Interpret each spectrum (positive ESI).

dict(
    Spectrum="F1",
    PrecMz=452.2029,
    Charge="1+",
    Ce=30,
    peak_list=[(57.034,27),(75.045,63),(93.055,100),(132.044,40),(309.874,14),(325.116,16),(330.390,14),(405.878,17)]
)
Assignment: C21H30N3O8+; most likely C21H26N2O8 as [M+NH4]+. No structure assigned. Class: Benzene and substituted derivatives. This scan alone may not settle the call. Confidence 0.88. It comes off at 36.3 min.
Annotated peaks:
  57.034: C3H5O+
  75.045: C3H7O2+
  93.055: C3H9O3+
  132.044: C8H6NO+
  325.116: C15H19NO7+•
Structure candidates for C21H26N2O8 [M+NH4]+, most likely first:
  O=C(Nc1ccc(Cc2ccc(NC(=O)OCC(O)CO)cc2)cc1)OCC(O)CO (in silico) (17%)
  O=C(Nc1ccc(Cc2ccc(NC(=O)OC(CO)CO)cc2)cc1)OC(CO)CO (5%)
  none of these (78%)

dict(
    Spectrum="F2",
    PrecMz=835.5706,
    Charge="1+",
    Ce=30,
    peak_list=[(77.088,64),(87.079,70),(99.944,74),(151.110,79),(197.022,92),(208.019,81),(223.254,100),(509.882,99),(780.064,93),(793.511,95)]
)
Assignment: Ion formula probably C46H84KO10+. Another ion of the same compound would help confirm this. Some main peaks are unassigned, so the spectrum may be mixed. It comes off at 37.2 min.

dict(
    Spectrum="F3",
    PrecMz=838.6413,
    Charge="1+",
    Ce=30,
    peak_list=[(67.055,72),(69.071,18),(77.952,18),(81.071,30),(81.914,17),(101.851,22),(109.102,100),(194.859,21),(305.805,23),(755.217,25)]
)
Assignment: No annotation. It comes off at 36.0 min.

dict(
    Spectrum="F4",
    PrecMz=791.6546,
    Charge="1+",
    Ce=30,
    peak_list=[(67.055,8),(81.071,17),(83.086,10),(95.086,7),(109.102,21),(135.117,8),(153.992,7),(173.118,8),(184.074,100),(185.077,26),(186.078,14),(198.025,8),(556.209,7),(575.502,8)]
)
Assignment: No annotation. It comes off at 37.1 min.

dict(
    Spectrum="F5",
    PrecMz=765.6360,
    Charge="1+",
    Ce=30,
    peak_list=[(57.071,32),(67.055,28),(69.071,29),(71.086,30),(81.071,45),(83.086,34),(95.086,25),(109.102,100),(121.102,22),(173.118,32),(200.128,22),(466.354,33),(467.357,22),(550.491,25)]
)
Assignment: Not annotated. It comes off at 36.7 min.

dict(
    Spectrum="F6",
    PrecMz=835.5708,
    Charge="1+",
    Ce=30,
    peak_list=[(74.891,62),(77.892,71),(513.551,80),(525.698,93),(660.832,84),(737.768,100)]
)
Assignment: Ion formula probably C46H84KO10+. Another ion of the same compound would help confirm this. Some main peaks are unassigned, so the spectrum may be mixed. It comes off at 36.6 min.

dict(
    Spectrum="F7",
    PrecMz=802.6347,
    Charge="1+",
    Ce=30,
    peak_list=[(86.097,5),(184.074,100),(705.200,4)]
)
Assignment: Tentatively the lipid PC 37:1 (C45H88NO8P, [M+H]+). This scan alone may not settle the call. Confidence 0.54. It comes off at 37.3 min.
Annotated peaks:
  86.097: C5H12N+
  184.074: C5H15NO4P+

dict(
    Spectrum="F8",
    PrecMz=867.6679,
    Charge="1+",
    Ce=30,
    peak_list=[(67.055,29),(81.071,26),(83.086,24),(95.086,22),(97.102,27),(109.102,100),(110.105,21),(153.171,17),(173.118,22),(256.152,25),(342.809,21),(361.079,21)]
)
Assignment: No annotation. It comes off at 35.9 min.

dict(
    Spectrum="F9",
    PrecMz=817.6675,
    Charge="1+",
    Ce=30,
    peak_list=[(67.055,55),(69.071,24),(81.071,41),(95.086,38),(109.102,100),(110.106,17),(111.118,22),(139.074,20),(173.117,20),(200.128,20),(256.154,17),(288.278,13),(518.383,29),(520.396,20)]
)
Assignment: Unassigned. It comes off at 37.4 min.

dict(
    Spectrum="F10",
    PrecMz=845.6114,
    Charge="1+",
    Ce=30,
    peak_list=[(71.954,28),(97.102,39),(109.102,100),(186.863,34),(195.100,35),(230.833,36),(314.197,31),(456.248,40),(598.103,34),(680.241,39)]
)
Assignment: Ion formula probably C48H86NaO10+. Another ion of the same compound would help confirm this. It comes off at 36.9 min.

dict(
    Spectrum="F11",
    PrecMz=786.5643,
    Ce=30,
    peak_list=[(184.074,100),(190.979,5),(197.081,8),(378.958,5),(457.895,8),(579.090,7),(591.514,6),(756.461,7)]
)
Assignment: C43H81NO9P+; most likely C43H80NO9P as [M+H]+. No structure assigned. Class: Glycerophospholipids. Confidence 0.80. It comes off at 36.5 min.
Annotated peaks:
  184.074: C5H15NO4P+
  197.081: C10H13O4+

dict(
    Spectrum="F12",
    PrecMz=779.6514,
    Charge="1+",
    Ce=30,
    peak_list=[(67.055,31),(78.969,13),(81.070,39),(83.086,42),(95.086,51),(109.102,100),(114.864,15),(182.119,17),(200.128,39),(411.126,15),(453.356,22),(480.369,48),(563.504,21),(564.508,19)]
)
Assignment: Unassigned. It comes off at 37.3 min.

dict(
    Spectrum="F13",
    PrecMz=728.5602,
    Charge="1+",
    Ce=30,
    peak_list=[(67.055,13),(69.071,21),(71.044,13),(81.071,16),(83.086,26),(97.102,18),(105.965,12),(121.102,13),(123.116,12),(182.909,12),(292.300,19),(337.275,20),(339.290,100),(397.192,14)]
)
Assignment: Ion formula probably C41H79NO7P+. Class: Glycerophospholipids. Confidence 0.66. It comes off at 36.6 min.
Annotated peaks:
  67.055: C5H7+
  69.071: C5H9+
  81.071: C6H9+
  83.086: C6H11+
  97.102: C7H13+
  121.102: C9H13+
  292.300: C20H38N+
  337.275: C21H37O3+
  339.290: C21H39O3+

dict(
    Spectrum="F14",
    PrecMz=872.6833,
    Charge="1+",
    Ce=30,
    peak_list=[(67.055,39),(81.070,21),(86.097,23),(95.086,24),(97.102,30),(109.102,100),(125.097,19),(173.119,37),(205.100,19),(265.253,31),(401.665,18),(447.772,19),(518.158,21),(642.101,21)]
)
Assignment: Unassigned. It comes off at 36.9 min.

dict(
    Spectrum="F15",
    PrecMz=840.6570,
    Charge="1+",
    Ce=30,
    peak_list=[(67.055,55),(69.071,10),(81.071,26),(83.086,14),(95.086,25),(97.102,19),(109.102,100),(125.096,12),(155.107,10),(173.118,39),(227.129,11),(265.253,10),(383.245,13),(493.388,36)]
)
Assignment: C48H90NO10+; most likely C48H86O10 as [M+NH4]+. No structure assigned. Confidence 0.77. It comes off at 37.5 min.
Annotated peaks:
  67.055: C5H7+
  69.071: C5H9+
  81.071: C6H9+
  83.086: C6H11+
  95.086: C7H11+
  97.102: C7H13+
  109.102: C8H13+
  125.096: C8H13O+
  155.107: C9H15O2+
  173.118: C9H17O3+
  227.129: C12H19O4+
  265.253: C18H33O+
  383.245: C24H33NO3+•

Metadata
Study organism: Reticulitermes speratus
Instrument: Q Exactive
This injection: tissue: Primary king midgut content; organism: Reticulitermes speratus; sex: male
